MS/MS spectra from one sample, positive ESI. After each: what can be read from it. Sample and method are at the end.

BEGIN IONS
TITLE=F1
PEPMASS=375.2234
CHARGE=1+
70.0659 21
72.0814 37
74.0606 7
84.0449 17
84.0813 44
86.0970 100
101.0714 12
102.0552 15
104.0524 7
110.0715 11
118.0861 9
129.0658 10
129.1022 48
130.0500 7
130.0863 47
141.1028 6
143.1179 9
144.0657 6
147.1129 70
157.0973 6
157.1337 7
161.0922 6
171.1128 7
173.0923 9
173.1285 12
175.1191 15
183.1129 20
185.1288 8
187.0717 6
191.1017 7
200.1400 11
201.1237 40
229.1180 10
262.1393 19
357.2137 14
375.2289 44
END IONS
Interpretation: Likely formula C16H30N4O6 ([M+H]+, ion C16H31N4O6+). Class: Polypeptides. Retention 0.5 min.
Peak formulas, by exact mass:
357.2137 = C16H29N4O5+ loss of H2O
262.1393 = C10H20N3O5+
229.1180 = C10H17N2O4+
201.1237 = C9H17N2O3+
200.1400 = C9H18N3O2+
187.0717 = C7H11N2O4+
185.1288 = C9H17N2O2+
183.1129 = C9H15N2O2+
175.1191 = C6H15N4O2+
173.1285 = C8H17N2O2+
173.0923 = C7H13N2O3+
171.1128 = C8H15N2O2+
161.0922 = C6H13N2O3+
157.1337 = C8H17N2O+
157.0973 = C7H13N2O2+
147.1129 = C6H15N2O2+
144.0657 = C6H10NO3+
143.1179 = C7H15N2O+
141.1028 = C7H13N2O+
130.0863 = C6H12NO2+
130.0500 = C5H8NO3+
129.1022 = C6H13N2O+
129.0658 = C5H9N2O2+
118.0861 = C5H12NO2+
110.0715 = C5H8N3+
102.0552 = C4H8NO2+
101.0714 = C4H9N2O+
86.0970 = C5H12N+
84.0813 = C5H10N+
84.0449 = C4H6NO+
74.0606 = C3H8NO+
72.0814 = C4H10N+
70.0659 = C4H8N+
Candidates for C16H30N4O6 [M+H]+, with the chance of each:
aspartylleucyllysine, CC(C)CC(NC(=O)C(N)CC(=O)O)C(=O)NC(CCCCN)C(=O)O 0.27
aspartylisoleucyllysine, CCC(C)C(NC(=O)C(N)CC(=O)O)C(=O)NC(CCCCN)C(=O)O 0.06
leucylaspartyllysine, CC(C)CC(N)C(=O)NC(CC(=O)O)C(=O)NC(CCCCN)C(=O)O 0.04
none of these 0.63

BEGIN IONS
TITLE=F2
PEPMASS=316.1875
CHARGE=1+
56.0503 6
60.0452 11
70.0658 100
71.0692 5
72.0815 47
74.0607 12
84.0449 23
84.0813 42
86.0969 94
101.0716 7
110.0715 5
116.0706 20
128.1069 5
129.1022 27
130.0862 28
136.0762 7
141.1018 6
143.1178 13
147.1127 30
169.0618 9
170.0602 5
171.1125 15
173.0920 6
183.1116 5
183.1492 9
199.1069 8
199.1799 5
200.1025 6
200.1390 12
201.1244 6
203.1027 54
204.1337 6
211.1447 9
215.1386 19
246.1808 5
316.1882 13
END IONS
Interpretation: [M+H]+ of C14H25N3O5; a weak lead is Ile-Pro-Ser, CCC(C)C(N)C(=O)N1CCCC1C(=O)NC(CO)C(=O)O or something close to it. Class: Polypeptides. Retention 0.6 min.
Peak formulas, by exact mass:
316.1882 = C14H26N3O5+ (precursor)
246.1808 = C11H24N3O3+ loss of C3H2O2
215.1386 = C10H19N2O3+
211.1447 = C11H19N2O2+
204.1337 = C8H18N3O3+
203.1027 = C8H15N2O4+
201.1244 = C9H17N2O3+
200.1390 = C9H18N3O2+
200.1025 = C8H14N3O3+
199.1799 = C11H23N2O+
199.1069 = C9H15N2O3+
183.1492 = C10H19N2O+
173.0920 = C7H13N2O3+
171.1125 = C8H15N2O2+
170.0602 = C11H8NO+
169.0618 = C7H9N2O3+
147.1127 = C6H15N2O2+
143.1178 = C7H15N2O+
141.1018 = C7H13N2O+
136.0762 = C8H10NO+
130.0862 = C6H12NO2+
129.1022 = C6H13N2O+
128.1069 = C7H14NO+
116.0706 = C5H10NO2+
110.0715 = C5H8N3+
101.0716 = C4H9N2O+
86.0969 = C5H12N+
84.0813 = C5H10N+
84.0449 = C4H6NO+
74.0607 = C3H8NO+
72.0815 = C4H10N+
70.0658 = C4H8N+
60.0452 = C2H6NO+
56.0503 = C3H6N+

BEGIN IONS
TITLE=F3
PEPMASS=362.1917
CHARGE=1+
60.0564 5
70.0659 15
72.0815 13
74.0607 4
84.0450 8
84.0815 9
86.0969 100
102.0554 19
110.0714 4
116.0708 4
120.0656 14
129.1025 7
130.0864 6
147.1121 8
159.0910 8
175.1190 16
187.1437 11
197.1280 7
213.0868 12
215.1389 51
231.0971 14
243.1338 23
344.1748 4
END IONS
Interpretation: [M+H]+ of C15H27N3O7; a weak lead is Leu-Thr-Glu, CC(C)CC(N)C(=O)NC(C(=O)NC(CCC(=O)O)C(=O)O)C(C)O or something close to it. Class: Polypeptides. Retention 0.5 min.
Peak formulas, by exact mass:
243.1338 = C11H19N2O4+
231.0971 = C9H15N2O5+
215.1389 = C10H19N2O3+
213.0868 = C9H13N2O4+
197.1280 = C10H17N2O2+
187.1437 = C9H19N2O2+
159.0910 = C10H11N2+
147.1121 = C6H15N2O2+
130.0864 = C6H12NO2+
129.1025 = C6H13N2O+
120.0656 = C4H10NO3+
116.0708 = C5H10NO2+
110.0714 = C5H8N3+
102.0554 = C4H8NO2+
86.0969 = C5H12N+
84.0815 = C5H10N+
84.0450 = C4H6NO+
74.0607 = C3H8NO+
72.0815 = C4H10N+
70.0659 = C4H8N+
Candidates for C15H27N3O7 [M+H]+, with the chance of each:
Leu-Glu-Thr, CC(C)CC(N)C(=O)NC(CCC(=O)O)C(=O)NC(C(=O)O)C(C)O 0.09
Ile-Glu-Thr, CCC(C)C(N)C(=O)NC(CCC(=O)O)C(=O)NC(C(=O)O)C(C)O 0.05
Leu-Thr-Glu, CC(C)CC(N)C(=O)NC(C(=O)NC(CCC(=O)O)C(=O)O)C(C)O 0.04
none of these 0.82

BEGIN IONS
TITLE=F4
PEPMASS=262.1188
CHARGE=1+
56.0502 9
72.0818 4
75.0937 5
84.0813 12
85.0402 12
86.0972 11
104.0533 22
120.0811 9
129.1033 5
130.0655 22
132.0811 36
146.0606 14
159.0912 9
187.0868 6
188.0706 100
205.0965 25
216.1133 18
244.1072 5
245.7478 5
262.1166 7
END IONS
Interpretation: [M+H]+ of C13H15N3O3; probably Glycyl-tryptophan, NCC(=O)NC(Cc1c[nH]c2ccccc12)C(=O)O or a near isomer. Class: Carboxylic acids and derivatives. Retention 1.5 min.
Peak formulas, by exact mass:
262.1166 = C13H16N3O3+ (precursor)
216.1133 = C12H14N3O+ loss of CH2O2
205.0965 = C11H13N2O2+ loss of C2H3NO
188.0706 = C11H10NO2+ loss of C2H6N2O
187.0868 = C11H11N2O+ loss of C2H5NO2
159.0912 = C10H11N2+
146.0606 = C9H8NO+
132.0811 = C9H10N+
130.0655 = C9H8N+
120.0811 = C8H10N+
86.0972 = C5H12N+
85.0402 = C3H5N2O+
84.0813 = C5H10N+
72.0818 = C4H10N+
56.0502 = C3H6N+
Candidates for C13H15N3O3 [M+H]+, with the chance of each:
Glycyl-tryptophan, NCC(=O)NC(Cc1c[nH]c2ccccc12)C(=O)O 0.72
none of these 0.28

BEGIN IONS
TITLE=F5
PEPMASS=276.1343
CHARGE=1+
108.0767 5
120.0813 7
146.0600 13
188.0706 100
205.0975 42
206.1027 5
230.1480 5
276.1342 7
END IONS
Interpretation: [M+H]+ of C14H17N3O3; probably Alanyl-tryptophan, CC(N)C(=O)NC(Cc1c[nH]c2ccccc12)C(=O)O or a near isomer. Class: Carboxylic acids and derivatives. Retention 1.6 min.
Peak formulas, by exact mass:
276.1342 = C14H18N3O3+ (precursor)
205.0975 = C11H13N2O2+ loss of C3H5NO
188.0706 = C11H10NO2+ loss of C3H8N2O
146.0600 = C9H8NO+
120.0813 = C8H10N+
Candidates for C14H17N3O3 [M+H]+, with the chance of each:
Alanyl-tryptophan, CC(N)C(=O)NC(Cc1c[nH]c2ccccc12)C(=O)O 0.72
none of these 0.28

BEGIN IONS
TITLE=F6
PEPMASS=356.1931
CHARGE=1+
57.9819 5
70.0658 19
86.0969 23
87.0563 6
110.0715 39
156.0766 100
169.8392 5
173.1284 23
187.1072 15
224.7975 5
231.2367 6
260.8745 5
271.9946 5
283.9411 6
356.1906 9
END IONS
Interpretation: [M+H]+ of C15H25N5O5; a weak lead is CC(C)CC(N)C(=O)NC(CO)C(=O)NC(Cc1cnc[nH]1)C(=O)O or something close to it. Class: Polypeptides. Retention 1.1 min.
Peak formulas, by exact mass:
356.1906 = C15H26N5O5+ (precursor)
187.1072 = C8H15N2O3+
173.1284 = C8H17N2O2+
156.0766 = C6H10N3O2+
110.0715 = C5H8N3+
87.0563 = C3H7N2O+
86.0969 = C5H12N+
70.0658 = C4H8N+
Candidates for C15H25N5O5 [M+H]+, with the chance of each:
CC(C)CC(N)C(=O)NC(CO)C(=O)NC(Cc1cnc[nH]1)C(=O)O 0.09
CCC(C)C(N)C(=O)NC(CO)C(=O)NC(Cc1cnc[nH]1)C(=O)O 0.03
none of these 0.88

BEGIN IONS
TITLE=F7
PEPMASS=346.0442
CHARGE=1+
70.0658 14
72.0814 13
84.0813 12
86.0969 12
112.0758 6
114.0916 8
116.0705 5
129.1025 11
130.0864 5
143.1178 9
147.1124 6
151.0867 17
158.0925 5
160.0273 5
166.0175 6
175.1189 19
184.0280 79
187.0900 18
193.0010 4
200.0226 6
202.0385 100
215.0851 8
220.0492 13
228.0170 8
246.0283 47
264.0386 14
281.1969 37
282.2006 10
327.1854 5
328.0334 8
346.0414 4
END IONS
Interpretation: Low-mass fragments fit 151.0867 C8H11N2O+, 143.1178 C7H15N2O+, 129.1025 C6H13N2O+, 116.0705 C5H10NO2+, 114.0916 C6H12NO+, 112.0758 C6H10NO+, 86.0969 C5H12N+, 84.0813 C5H10N+, 72.0814 C4H10N+, 70.0658 C4H8N+. Formula candidates: C12H13ClN3O7+, score 0.12. Retention 0.4 min.

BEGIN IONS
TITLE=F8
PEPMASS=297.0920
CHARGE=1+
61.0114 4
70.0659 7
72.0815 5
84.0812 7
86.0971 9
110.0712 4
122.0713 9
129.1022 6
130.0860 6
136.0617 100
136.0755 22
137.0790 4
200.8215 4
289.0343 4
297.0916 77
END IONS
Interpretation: Low-mass fragments fit 136.0755 C8H10NO+, 136.0617 C5H6N5+, 130.0860 C6H12NO2+, 129.1022 C6H13N2O+, 86.0971 C5H12N+, 84.0812 C5H10N+. Commonly read as 136.0755 (tyrosine immonium), 136.0617 (protonated adenine), though other structures fit. Formula candidates: C14H13N6S+, score 0.09. Retention 0.9 min.

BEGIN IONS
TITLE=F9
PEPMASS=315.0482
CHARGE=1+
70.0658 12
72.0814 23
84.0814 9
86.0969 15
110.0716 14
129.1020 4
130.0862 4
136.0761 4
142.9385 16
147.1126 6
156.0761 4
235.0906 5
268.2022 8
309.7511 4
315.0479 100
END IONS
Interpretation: Precursor loses SO3 to 235.0906. Low-mass fragments fit 147.1126 C6H15N2O2+, 136.0761 C8H10NO+, 130.0862 C6H12NO2+, 129.1020 C6H13N2O+, 110.0716 C5H8N3+, 86.0969 C5H12N+, 84.0814 C5H10N+, 72.0814 C4H10N+. Commonly read as 136.0761 (tyrosine immonium), 110.0716 (histidine immonium), 86.0969 (leucine or isoleucine immonium), though other structures fit. Retention 1.0 min.

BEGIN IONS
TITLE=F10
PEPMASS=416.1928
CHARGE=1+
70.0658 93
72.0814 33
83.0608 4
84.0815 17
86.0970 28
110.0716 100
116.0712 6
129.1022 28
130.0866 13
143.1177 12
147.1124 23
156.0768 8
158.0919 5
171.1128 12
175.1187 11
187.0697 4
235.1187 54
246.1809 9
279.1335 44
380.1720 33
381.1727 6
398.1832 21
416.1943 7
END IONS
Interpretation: [M+H]+ of C20H25N5O5; probably NC(Cc1cnc[nH]1)C(=O)N1CCCC1C(=O)NC(Cc1ccc(O)cc1)C(=O)O or a near isomer. Retention 0.5 min.
Peak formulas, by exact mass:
416.1943 = C20H26N5O5+ (precursor)
398.1832 = C20H24N5O4+ loss of H2O
380.1720 = C20H22N5O3+ loss of 2 H2O
279.1335 = C14H19N2O4+
235.1187 = C11H15N4O2+
175.1187 = C6H15N4O2+
171.1128 = C8H15N2O2+
158.0919 = C6H12N3O2+
156.0768 = C6H10N3O2+
147.1124 = C6H15N2O2+
143.1177 = C7H15N2O+
130.0866 = C6H12NO2+
129.1022 = C6H13N2O+
116.0712 = C5H10NO2+
110.0716 = C5H8N3+
86.0970 = C5H12N+
84.0815 = C5H10N+
83.0608 = C4H7N2+
72.0814 = C4H10N+
70.0658 = C4H8N+
Candidates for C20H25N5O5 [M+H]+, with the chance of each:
NC(Cc1cnc[nH]1)C(=O)N1CCCC1C(=O)NC(Cc1ccc(O)cc1)C(=O)O 0.73
O=C(O)C(Cc1ccc(O)cc1)NC(=O)C(Cc1cnc[nH]1)NC(=O)C1CCCN1 0.04
none of these 0.23

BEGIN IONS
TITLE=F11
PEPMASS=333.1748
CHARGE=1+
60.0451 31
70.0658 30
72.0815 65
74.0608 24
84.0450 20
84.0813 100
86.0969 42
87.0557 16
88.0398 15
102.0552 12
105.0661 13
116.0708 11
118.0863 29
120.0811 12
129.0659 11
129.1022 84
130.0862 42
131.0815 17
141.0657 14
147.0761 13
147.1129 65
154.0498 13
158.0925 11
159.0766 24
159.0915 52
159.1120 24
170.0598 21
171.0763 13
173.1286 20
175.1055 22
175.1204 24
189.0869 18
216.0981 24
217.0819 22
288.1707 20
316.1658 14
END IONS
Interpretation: Low-mass fragments fit 173.1286 C8H17N2O2+, 171.0763 C7H11N2O3+, 159.0915 C10H11N2+, 154.0498 C7H8NO3+, 147.1129 C6H15N2O2+, 147.0761 C5H11N2O3+, 141.0657 C6H9N2O2+, 131.0815 C5H11N2O2+, 130.0862 C6H12NO2+, 129.1022 C6H13N2O+, 129.0659 C5H9N2O2+, 120.0811 C8H10N+, 118.0863 C5H12NO2+, 116.0708 C5H10NO2+, 105.0661 C3H9N2O2+, 102.0552 C4H8NO2+, 88.0398 C3H6NO2+, 87.0557 C3H7N2O+, 86.0969 C5H12N+, 84.0813 C5H10N+, 84.0450 C4H6NO+, 72.0815 C4H10N+, 70.0658 C4H8N+. Commonly read as 159.0915 (tryptophan immonium), 86.0969 (leucine or isoleucine immonium), 84.0813 (lysine or pipecolate immonium), though other structures fit. Retention 0.4 min.

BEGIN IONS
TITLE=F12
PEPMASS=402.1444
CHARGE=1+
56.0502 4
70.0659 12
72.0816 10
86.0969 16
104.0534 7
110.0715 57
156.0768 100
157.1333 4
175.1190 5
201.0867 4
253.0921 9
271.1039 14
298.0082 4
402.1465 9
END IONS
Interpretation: Likely formula C15H23N5O6S ([M+H]+, ion C15H24N5O6S+). Retention 0.7 min.
Peak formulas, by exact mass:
402.1465 = C15H24N5O6S+ (precursor)
271.1039 = C10H15N4O5+
201.0867 = C8H13N2O4+
175.1190 = C6H15N4O2+
157.1333 = C8H17N2O+
156.0768 = C6H10N3O2+
110.0715 = C5H8N3+
104.0534 = C4H10NS+
86.0969 = C5H12N+
72.0816 = C4H10N+
70.0659 = C4H8N+
56.0502 = C3H6N+
Candidates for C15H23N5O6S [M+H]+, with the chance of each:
CSCCC(N)C(=O)NC(CC(=O)O)C(=O)NC(Cc1cnc[nH]1)C(=O)O 0.29
CSCCC(NC(=O)C(N)CC(=O)O)C(=O)NC(Cc1cnc[nH]1)C(=O)O 0.11
CSCC(N)C(=O)NC(CCC(=O)O)C(=O)NC(Cc1cnc[nH]1)C(=O)O (in silico) 0.03
none of these 0.57

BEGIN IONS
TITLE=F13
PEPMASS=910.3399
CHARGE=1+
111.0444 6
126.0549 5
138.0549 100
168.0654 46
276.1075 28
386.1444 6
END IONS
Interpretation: Low-mass fragments fit 168.0654 C8H10NO3+, 138.0549 C7H8NO2+, 111.0444 C6H7O2+. Retention 0.4 min.

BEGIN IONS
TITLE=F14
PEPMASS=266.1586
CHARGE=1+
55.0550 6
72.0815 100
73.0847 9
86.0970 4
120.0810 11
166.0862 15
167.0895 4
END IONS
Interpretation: [M+H]+ of C14H20N2O3; a weak lead is Valylphenylalanine, CC(C)C(N)C(=O)NC(Cc1ccccc1)C(=O)O or something close to it. The selected precursor is its M+1 isotope peak. Retention 1.8 min.

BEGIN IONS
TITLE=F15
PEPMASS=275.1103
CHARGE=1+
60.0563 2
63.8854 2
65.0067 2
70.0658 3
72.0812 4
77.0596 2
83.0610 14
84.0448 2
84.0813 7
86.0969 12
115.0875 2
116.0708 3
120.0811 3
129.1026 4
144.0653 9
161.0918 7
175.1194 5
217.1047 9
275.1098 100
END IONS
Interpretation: Low-mass fragments fit 144.0653 C6H10NO3+, 129.1026 C6H13N2O+, 120.0811 C8H10N+, 116.0708 C5H10NO2+, 86.0969 C5H12N+, 84.0813 C5H10N+, 84.0448 C4H6NO+, 83.0610 C4H7N2+, 77.0596 C3H9O2+, 72.0812 C4H10N+, 70.0658 C4H8N+. Commonly read as 120.0811 (phenylalanine immonium), 86.0969 (leucine or isoleucine immonium), 84.0813 (lysine or pipecolate immonium), though other structures fit. Formula candidates: C8H15N6O5+, score 0.12. Retention 0.8 min.

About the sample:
Sample origin: Rattus norvegicus
MS platform: Q Exactive
Preparation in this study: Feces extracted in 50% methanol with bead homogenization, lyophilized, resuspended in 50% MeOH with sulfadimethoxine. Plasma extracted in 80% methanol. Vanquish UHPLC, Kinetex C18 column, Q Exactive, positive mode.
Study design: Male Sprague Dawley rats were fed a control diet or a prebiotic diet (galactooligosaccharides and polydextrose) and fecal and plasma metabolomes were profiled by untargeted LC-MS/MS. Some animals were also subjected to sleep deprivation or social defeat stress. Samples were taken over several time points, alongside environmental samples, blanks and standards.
Strain: Sprague Dawley
Extract: methanol-water methanol-water (1:1)
Method: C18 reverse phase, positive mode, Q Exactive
Sleep: sleep deprivation
Latitude and longitude as deposited: 42.06 N, 87.67 W
Material: feces
Time: time point 3
Treatment: control diet
Data set: ONR Primary - Stool and Plasma
Accession: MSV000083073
